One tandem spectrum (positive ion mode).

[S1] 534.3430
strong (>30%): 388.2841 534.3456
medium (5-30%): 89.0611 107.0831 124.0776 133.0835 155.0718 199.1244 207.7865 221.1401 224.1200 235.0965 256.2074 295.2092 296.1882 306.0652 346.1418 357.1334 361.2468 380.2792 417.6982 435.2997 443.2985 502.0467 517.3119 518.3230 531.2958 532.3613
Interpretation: Fragments: 388.2841 C24H38NO3+, 380.2792 C22H38NO4+, 235.0965 C13H15O4+. Best ion formula, uncertain: C30H48NO7+. RT 265 s.

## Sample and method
Organism or sample type: Homo sapiens
MS platform: maXis impact HD
Method: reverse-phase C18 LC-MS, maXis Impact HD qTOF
Material: stool (fecal swab)
Extract: 90% ethanol-water
Dataset: American Gut Phase 1 - Metabolomics
Repository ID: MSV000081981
